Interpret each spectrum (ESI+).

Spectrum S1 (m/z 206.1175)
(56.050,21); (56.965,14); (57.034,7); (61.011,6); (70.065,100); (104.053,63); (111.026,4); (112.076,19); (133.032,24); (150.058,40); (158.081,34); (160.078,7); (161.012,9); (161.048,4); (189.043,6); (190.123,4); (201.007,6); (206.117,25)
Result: The ion is C12H16NO2+. This scan alone may not settle the call. Some main peaks are unassigned, so the spectrum may be mixed. Retention time: 98 s.

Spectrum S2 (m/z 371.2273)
(70.065,6); (87.044,9) = C4H7O2+; (89.060,100) = C4H9O2+ from *CCOCCO; (103.039,17) = C4H7O3+; (133.086,61); (147.065,5) = C6H11O4+; (177.112,13) = C8H17O4+ from *CCOCCOCCOCCO; (229.036,17); (229.155,5); (239.149,5) = C10H23O6+ from *OCCOCCOCCOCCOCCO; (257.032,5); (276.076,5); (343.105,16)
Result: Likely Octaethylene glycol, OCCOCCOCCOCCOCCOCCOCCOCCO (C16H34O9, [M+H]+). Likely class: Organooxygen compounds. Estimated probability 0.83. Retention time: 103 s.
Chance of each structure for C16H34O9 [M+H]+: Octaethylene glycol, OCCOCCOCCOCCOCCOCCOCCOCCO, p=83%; other, p=17%

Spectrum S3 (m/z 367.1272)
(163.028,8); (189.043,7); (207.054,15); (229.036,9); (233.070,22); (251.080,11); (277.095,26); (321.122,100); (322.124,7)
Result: Mass differences fit CH2O2 to 321.122. Candidate ion formulas, none certain: C12H23N4O7S+, score 0.18. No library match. Retention time: 98 s.

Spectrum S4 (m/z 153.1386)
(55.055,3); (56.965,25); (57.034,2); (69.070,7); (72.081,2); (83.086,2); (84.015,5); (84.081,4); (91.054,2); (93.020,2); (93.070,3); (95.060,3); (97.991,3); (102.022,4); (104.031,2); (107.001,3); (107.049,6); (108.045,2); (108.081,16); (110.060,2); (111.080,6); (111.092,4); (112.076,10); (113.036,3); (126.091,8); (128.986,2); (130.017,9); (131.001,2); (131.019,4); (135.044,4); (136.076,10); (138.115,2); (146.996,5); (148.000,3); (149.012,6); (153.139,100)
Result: The ion is C9H17N2+. Retention time: 103 s.

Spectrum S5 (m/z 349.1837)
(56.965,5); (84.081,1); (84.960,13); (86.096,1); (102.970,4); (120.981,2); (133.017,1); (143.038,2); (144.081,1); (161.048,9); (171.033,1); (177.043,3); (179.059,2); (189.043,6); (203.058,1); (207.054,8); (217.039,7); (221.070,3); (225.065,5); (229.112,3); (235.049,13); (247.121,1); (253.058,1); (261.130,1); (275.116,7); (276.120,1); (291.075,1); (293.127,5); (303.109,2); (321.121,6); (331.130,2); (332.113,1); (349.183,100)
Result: Best ion formula, uncertain: C14H30NaO8+. Another ion of the same compound would help confirm this. Retention time: 101 s.

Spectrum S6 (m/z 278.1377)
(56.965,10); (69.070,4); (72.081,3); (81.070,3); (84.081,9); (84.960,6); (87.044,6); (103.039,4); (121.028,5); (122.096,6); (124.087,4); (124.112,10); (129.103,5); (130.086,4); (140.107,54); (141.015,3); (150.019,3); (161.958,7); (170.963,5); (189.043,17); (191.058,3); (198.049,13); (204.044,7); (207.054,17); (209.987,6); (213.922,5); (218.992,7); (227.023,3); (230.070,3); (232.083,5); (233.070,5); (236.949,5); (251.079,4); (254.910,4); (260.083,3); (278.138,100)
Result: Best ion formula, uncertain: C15H20NO4+. Retention time: 103 s.

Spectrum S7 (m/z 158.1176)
(55.055,7) = C4H7+ loss of C4H9NO2; (55.935,5); (56.965,7); (57.070,2) = C4H9+ loss of C4H7NO2; (69.070,18) = C5H9+ loss of C3H7NO2; (70.065,3) = C4H8N+ loss of C4H8O2; (78.997,2); (79.018,8) = C5H3O+ loss of C3H13NO; (84.081,2) = C5H10N+ loss of C3H6O2; (84.960,6); (86.096,4) = C5H12N+ loss of C3H4O2; (88.023,4); (95.086,2) = C7H11+ loss of CH5NO2; (97.008,12); (97.065,43) = C6H9O+ loss of C2H7NO; (97.101,10) = C7H13+ loss of CH3NO2; (98.068,2); (106.992,13); (112.076,5) = C6H10NO+ loss of C2H6O; (112.112,5) = C7H14N+ loss of CH2O2; (123.117,3); (125.002,30); (128.951,5); (135.945,3); (140.107,4) = C8H14NO+ loss of H2O; (143.073,5); (146.961,3); (153.956,2); (158.118,100) = C8H16NO2+ (precursor)
Result: Ion C8H16NO2+, likely [M+H]+ of C8H15NO2; structure open. Estimated probability 0.79. Retention time: 102 s.

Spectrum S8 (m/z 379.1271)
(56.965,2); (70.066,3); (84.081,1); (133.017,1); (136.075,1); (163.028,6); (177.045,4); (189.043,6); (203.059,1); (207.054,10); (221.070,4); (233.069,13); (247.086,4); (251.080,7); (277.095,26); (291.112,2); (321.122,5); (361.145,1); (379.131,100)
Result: Likely metal adduct ion. Estimated probability 0.53. Retention time: 101 s.

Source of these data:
Organism: Homo sapiens
Instrument: Q Exactive
Study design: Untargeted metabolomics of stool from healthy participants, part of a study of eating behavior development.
Clinical group: healthy
Extract: ethanol-water (9:1)
Method: C18 RP-UHPLC, Q Exactive, positive mode
Material: stool
Data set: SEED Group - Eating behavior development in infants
